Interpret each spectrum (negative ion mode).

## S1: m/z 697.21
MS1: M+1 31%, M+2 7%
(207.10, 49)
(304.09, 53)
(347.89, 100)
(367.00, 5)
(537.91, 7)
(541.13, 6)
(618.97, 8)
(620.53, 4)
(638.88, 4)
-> Best ion formula, uncertain: C32H37N6O8S2-. Another ion of the same compound would help confirm this. Retention 112 s. Energy setting: 35.

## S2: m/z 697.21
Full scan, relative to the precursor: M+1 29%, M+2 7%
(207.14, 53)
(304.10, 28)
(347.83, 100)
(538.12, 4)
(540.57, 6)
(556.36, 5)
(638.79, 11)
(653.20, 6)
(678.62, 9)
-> Best ion formula, uncertain: C32H37N6O8S2-. Another ion of the same compound would help confirm this. Retention 114 s. Energy setting: 35.

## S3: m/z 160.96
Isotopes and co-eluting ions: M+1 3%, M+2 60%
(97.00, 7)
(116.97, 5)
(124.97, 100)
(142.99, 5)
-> Ion formula C6H3Cl2O-; adduct and structure open. May be an in-source fragment. Retention 114 s. Energy setting: 35.

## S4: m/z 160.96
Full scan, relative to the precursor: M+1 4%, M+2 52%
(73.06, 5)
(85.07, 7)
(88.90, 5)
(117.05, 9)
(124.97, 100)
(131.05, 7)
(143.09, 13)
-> Ion formula C6H3Cl2O-; adduct and structure open. May be an in-source fragment. Retention 116 s. Energy setting: 35.

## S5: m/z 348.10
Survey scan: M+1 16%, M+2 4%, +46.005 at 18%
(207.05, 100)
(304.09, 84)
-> [M-H]- of C16H19N3O4S; a weak lead is Ampicillin, CC1(C)SC2C(NC(=O)C(N)c3ccccc3)C(=O)N2C1C(=O)O or something close to it. This scan alone may not settle the call. Retention 116 s. Energy setting: 35.
Ranked candidates for C16H19N3O4S [M-H]-: Ampicillin, CC1(C)SC2C(NC(=O)C(N)c3ccccc3)C(=O)N2C1C(=O)O: 0.56 | CC1(C)SC2CN(NC(=O)Cc3ccccc3)C(=O)N2C1C(=O)O: 0.06 | Penicillin T, CC1(C)SC2C(NC(=O)Cc3ccc(N)cc3)C(=O)N2C1C(=O)O: 0.06 | cephradine, CC1=C(C(=O)O)N2C(=O)C(NC(=O)C(N)C3=CCC=CC3)C2SC1: 0.04 | other: 0.28

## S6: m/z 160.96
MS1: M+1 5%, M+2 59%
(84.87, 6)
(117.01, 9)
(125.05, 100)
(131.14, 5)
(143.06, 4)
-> Ion formula C6H3Cl2O-; adduct and structure open. May be an in-source fragment. Retention 119 s. Energy setting: 35.

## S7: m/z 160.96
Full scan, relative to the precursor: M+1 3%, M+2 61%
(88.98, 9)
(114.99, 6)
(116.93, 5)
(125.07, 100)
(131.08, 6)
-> Best ion formula, uncertain: C6H3Cl2O-. May be an in-source fragment. Retention 121 s. Energy setting: 35.

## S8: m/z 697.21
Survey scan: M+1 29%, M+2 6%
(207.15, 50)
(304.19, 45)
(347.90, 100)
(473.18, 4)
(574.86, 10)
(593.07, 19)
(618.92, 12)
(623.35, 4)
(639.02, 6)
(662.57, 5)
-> Best ion formula, uncertain: C32H37N6O8S2-. Another ion of the same compound would help confirm this. Retention 122 s. Energy setting: 35.

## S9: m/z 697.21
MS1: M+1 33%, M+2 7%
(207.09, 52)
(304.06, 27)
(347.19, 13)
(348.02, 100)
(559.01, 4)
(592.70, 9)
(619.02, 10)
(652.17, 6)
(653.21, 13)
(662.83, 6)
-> [2M-H]- of C16H19N3O4S; a weak lead is Ampicillin, CC1(C)SC2C(NC(=O)C(N)c3ccccc3)C(=O)N2C1C(=O)O or something close to it. Another ion of the same compound would help confirm this. Retention 124 s. Energy setting: 35.

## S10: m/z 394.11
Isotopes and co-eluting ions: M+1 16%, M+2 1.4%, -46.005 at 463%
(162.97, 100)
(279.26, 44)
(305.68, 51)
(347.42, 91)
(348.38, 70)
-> Best ion formula, uncertain: C17H20N3O6S-. Another ion of the same compound would help confirm this. Retention 125 s. Energy setting: 35.

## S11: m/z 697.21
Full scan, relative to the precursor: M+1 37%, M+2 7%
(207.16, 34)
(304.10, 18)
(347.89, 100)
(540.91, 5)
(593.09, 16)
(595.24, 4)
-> Best ion formula, uncertain: C32H37N6O8S2-. Another ion of the same compound would help confirm this. Retention 126 s. Energy setting: 35.

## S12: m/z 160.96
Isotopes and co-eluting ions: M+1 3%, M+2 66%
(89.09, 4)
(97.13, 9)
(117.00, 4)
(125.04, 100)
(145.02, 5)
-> Best ion formula, uncertain: C6H3Cl2O-. May be an in-source fragment. Retention 126 s. Energy setting: 35.

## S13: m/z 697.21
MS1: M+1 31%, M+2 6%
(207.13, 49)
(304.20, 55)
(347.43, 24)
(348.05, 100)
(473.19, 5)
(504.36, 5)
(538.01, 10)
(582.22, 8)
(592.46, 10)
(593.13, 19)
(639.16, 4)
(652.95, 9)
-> [2M-H]- of C16H19N3O4S; a weak lead is Ampicillin, CC1(C)SC2C(NC(=O)C(N)c3ccccc3)C(=O)N2C1C(=O)O or something close to it. Another ion of the same compound would help confirm this. Retention 128 s. Energy setting: 35.

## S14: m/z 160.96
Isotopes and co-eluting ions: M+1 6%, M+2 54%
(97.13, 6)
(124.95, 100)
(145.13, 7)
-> Likely inorganic or metal-containing ion. Retention 128 s. Energy setting: 35.

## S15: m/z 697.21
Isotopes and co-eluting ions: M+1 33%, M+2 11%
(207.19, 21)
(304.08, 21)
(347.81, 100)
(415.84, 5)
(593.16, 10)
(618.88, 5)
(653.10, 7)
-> Best ion formula, uncertain: C32H37N6O8S2-. Another ion of the same compound would help confirm this. Retention 130 s. Energy setting: 35.

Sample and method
Listed for the study as a whole: Jatropha curcas, blank sample
Instrument: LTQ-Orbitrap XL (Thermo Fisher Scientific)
Sample metadata: organism: Jatropha curcas; isolate: KDRI2022_SE15_JC0001; dev stage: stage 1 (female flower-buds)
Project: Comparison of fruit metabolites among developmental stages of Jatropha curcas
